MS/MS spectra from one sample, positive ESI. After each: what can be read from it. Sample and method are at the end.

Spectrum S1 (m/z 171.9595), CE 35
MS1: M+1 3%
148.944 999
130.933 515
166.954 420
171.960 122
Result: Likely inorganic or metal-containing ion. (p = 0.80). tR 800 s.

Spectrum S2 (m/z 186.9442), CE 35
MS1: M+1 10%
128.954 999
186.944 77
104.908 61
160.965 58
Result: Likely inorganic or metal-containing ion. (p = 0.80). tR 801 s.

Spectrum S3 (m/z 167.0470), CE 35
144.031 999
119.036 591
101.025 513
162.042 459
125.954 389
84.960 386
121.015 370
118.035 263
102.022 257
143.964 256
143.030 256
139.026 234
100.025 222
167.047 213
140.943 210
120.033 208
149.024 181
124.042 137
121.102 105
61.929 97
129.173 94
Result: No formula scored well. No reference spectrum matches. The spectrum may be mixed. tR 801 s.

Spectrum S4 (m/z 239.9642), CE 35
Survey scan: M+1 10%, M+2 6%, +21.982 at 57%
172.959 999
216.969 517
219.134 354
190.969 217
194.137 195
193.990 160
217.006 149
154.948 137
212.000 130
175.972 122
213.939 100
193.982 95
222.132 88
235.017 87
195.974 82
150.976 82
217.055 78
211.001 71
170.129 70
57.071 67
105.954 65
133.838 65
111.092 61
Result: Likely inorganic or metal-containing ion. (p = 0.80). tR 802 s.

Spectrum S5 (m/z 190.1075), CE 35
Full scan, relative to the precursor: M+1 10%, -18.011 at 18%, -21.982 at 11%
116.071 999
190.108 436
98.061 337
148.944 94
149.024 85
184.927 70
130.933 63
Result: Best ion formula, uncertain: C8H16NO4+. This spectrum alone may not be enough to confirm it. (p = 0.84). tR 803 s.
Peak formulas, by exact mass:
- 98.061: C5H8NO+ (loss of C3H8O3)
- 116.071: C5H10NO2+ (loss of C3H6O2)
- 190.108: C8H16NO4+ precursor

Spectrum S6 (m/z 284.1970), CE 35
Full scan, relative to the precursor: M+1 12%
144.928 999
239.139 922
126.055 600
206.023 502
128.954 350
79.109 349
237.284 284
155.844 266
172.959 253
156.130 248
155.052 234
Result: Losses from the precursor: C2H7N to 239.139. Low-mass fragments fit 126.055 C6H8NO2+. No formula scored well. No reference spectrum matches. tR 805 s.

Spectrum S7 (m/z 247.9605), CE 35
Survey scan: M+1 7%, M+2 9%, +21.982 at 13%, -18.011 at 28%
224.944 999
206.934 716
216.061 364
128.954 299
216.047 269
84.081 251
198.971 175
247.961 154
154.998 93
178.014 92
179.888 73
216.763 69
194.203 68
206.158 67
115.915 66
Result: Likely inorganic or metal-containing ion. (p = 0.80). tR 806 s.

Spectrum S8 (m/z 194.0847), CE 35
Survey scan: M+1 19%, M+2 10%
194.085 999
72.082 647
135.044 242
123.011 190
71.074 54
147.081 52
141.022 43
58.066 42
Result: Best ion formula, uncertain: C7H16NO3S+. (p = 0.77). tR 807 s.
Peak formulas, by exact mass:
- 58.066: C3H8N+ (loss of C4H8O3S)
- 72.082: C4H10N+ (loss of C3H6O3S)
- 123.011: C3H7O3S+ (loss of C4H9N)
- 194.085: C7H16NO3S+ precursor

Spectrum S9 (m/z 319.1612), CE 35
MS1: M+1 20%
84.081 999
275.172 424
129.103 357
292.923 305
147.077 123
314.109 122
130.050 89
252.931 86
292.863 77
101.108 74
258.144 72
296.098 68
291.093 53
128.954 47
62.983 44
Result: Best ion formula, uncertain: C12H23N4O6+. (p = 0.51). tR 807 s.
Peak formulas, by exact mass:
- 84.081: C5H10N+
- 101.108: C5H13N2+
- 129.103: C6H13N2O+ (loss of C6H10N2O5)
- 130.050: C5H8NO3+ (loss of C7H15N3O3)
- 147.077: C5H11N2O3+ (loss of C7H12N2O3)
- 275.172: C11H23N4O4+ (loss of CO2)

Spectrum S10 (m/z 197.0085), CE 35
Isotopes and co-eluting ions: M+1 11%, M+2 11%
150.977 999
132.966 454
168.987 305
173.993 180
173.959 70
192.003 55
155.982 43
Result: Likely inorganic or metal-containing ion. (p = 0.80). tR 808 s.

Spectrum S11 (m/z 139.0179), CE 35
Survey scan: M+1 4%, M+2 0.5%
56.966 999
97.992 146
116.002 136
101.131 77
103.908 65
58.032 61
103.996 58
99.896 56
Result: Likely calcium adduct ion: CaC4H7N2O+. This scan alone may not settle the call. (p = 0.91). tR 809 s.

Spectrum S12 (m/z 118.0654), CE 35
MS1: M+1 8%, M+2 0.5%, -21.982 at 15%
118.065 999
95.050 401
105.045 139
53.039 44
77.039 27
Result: Best ion formula, uncertain: C8H8N+. tR 810 s.

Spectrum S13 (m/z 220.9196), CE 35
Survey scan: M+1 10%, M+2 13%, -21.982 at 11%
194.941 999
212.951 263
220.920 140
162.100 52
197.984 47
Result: Likely inorganic or metal-containing ion. (p = 0.80). tR 811 s.

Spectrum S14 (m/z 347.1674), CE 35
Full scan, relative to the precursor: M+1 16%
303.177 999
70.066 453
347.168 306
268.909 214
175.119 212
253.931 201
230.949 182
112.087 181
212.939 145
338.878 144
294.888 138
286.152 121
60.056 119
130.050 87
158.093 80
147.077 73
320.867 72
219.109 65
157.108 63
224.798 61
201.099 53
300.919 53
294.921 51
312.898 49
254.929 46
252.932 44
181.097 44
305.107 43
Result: Ion C12H23N6O6+, likely [M+H]+ of C12H22N6O6; structure open. tR 811 s.

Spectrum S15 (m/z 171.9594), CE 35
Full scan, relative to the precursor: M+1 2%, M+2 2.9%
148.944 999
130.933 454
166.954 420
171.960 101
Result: Likely inorganic or metal-containing ion. (p = 0.80). tR 812 s.

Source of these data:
Acquired on: Q Exactive
Material: marine particulate matter on filter
Method: HILIC positive mode DDA
Time: 12 hours
Setting: Puget Sound seawater, 8 m depth, summer
Dose: 90 nM
Treatment: 13C7,15N-labelled homarine
Latitude and longitude as deposited: 48.15 N, 123.01 W
Title: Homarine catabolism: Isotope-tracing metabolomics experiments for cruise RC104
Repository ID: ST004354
